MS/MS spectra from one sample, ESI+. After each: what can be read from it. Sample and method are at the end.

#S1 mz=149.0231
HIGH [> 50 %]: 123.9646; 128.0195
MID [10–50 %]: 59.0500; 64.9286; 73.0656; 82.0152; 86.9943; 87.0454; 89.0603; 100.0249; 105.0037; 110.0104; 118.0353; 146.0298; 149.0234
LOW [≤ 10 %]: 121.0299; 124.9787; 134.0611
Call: Tentative composition C8H5O3+. The call may need more than this one scan. Some main peaks are unassigned, so the spectrum may be mixed. RT 1.3 min.

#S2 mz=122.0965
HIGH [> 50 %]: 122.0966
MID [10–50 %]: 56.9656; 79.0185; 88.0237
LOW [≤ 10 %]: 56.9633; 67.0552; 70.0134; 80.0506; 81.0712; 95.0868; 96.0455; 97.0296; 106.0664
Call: The ion is C8H12N+. This scan alone may not settle the call. RT 1.4 min.

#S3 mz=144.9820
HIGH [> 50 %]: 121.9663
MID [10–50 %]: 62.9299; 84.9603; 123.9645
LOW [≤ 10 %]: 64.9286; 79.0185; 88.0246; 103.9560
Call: Reads as inorganic or metal-containing ion. RT 1.6 min.

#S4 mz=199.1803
HIGH [> 50 %]: 74.0972 [C4H12N+]
MID [10–50 %]: 55.9357; 83.0870 [C6H11+]; 100.0764 [C5H10NO+]; 106.9937; 125.0028; 128.9507; 146.9632; 158.0048; 158.9630; 199.1806 [C11H23N2O+ precursor]
LOW [≤ 10 %]: 72.0454 [C3H6NO+]; 81.0710 [C6H9+]; 85.0660 [C5H9O+]; 90.9780; 93.0715 [C7H9+]; 95.0505 [C6H7O+]; 95.0867 [C7H11+]; 114.9728; 123.0821; 135.9460; 153.9578; 181.1240
Call: C11H23N2O+; most likely C11H22N2O as [M+H]+. No structure assigned. RT 1.4 min.
Candidates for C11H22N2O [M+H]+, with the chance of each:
- 3-cyclohexyl-1,1-diethylurea, CCN(CC)C(=O)NC1CCCCC1, p=0.36
- something else, p=0.64

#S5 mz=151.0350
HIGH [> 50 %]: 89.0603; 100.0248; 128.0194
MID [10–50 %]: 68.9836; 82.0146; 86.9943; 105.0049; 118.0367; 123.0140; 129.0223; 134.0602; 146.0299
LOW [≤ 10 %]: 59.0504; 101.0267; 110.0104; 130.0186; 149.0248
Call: Likely magnesium adduct ion: MgC5H7N2O2+. RT 1.6 min.

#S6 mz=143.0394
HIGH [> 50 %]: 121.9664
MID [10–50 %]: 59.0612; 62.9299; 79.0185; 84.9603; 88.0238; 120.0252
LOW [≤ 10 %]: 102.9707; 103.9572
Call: Unknown. RT 1.5 min.

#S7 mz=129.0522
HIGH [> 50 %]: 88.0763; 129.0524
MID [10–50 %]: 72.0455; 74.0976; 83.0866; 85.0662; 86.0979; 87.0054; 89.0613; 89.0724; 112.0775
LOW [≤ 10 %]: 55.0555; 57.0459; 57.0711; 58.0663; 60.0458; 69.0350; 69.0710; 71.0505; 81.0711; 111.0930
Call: Precursor loses C3H6 to 87.0054. Small ions: 89.0613 C4H9O2+, 57.0711 C4H9+. Often a marker: 89.0613 (polyethylene glycol unit); isomers are possible. RT 1.6 min.

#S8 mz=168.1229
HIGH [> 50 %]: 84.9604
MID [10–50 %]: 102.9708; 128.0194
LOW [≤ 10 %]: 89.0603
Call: The ion is C6H18NO4+. Some main peaks are unassigned, so the spectrum may be mixed. RT 1.3 min.

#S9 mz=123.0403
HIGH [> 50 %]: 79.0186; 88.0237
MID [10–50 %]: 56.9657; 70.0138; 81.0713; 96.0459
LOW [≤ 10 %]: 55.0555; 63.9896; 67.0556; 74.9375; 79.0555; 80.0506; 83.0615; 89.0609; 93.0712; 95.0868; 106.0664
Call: Unassigned. RT 1.4 min.

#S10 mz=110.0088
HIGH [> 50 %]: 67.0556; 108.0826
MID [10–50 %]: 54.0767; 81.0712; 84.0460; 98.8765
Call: No annotation. RT 1.5 min.

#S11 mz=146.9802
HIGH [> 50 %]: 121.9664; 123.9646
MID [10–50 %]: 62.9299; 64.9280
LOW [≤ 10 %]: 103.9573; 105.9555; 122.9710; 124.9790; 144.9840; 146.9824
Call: Reads as inorganic or metal-containing ion. RT 1.4 min.

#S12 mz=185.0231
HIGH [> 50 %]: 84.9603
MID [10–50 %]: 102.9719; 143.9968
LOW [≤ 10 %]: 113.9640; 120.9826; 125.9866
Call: Likely calcium adduct ion: CaC6H8N3Na+. RT 1.6 min.

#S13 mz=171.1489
HIGH [> 50 %]: 72.0452 [C3H6NO+]; 89.0715 [C3H9N2O+]; 171.1492 [C9H19N2O+ precursor]
MID [10–50 %]: 83.0862 [C6H11+]; 88.9531; 128.0197
LOW [≤ 10 %]: 55.0551 [C4H7+]; 67.0556 [C5H7+]; 93.0714 [C7H9+]; 97.0088; 100.0256; 107.0870 [C8H11+]; 109.1026 [C8H13+]; 111.0821 [C7H11O+]; 125.0978 [C8H13O+]; 129.0222; 130.0090; 130.0186; 148.0201; 148.9789; 153.0930
Call: C9H19N2O+; most likely C9H18N2O as [M+H]+. No structure assigned. RT 1.4 min.
Candidates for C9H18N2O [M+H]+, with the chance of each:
- 3-Cyclohexyl-1,1-dimethylurea, CN(C)C(=O)NC1CCCCC1, p=0.48
- something else, p=0.52

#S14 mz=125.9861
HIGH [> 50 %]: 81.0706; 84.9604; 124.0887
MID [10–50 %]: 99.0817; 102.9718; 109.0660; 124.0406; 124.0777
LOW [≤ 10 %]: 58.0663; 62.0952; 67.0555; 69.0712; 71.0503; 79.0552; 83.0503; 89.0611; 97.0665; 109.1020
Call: No annotation. RT 1.5 min.

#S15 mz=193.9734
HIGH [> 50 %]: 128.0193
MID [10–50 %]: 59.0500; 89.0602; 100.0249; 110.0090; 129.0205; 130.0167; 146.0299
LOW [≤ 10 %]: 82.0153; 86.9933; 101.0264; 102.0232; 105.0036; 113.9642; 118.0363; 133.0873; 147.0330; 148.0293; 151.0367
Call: No confident match or formula. RT 1.6 min.

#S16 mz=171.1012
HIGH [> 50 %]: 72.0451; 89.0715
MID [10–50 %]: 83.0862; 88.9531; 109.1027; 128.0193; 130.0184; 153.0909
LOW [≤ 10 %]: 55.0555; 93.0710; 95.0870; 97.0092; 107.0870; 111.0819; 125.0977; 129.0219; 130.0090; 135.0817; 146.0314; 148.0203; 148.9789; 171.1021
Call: The ion is C9H15O3+. Another ion of the same compound would help confirm this. Some main peaks are unassigned, so the spectrum may be mixed. RT 1.5 min.

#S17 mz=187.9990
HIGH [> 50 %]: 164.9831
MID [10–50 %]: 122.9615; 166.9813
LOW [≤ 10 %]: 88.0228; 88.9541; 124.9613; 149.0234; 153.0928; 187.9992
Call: Reads as inorganic or metal-containing ion. RT 1.4 min.

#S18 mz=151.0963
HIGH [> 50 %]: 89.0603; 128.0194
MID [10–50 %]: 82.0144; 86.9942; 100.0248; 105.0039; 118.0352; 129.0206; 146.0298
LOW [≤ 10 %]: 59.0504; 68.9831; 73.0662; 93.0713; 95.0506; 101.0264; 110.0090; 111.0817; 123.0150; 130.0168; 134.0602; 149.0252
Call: The ion is C6H15O4+. Some main peaks are unassigned, so the spectrum may be mixed. RT 1.3 min.

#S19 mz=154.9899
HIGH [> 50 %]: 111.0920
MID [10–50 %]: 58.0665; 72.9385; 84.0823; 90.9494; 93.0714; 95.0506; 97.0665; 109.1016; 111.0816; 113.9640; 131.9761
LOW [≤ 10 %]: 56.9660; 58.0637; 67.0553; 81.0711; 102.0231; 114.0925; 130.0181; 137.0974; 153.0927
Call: Unknown. RT 1.4 min.

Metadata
Source given for the study: Law enforcement seizures, Powder
Material: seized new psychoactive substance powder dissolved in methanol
Extract: methanol
Dataset: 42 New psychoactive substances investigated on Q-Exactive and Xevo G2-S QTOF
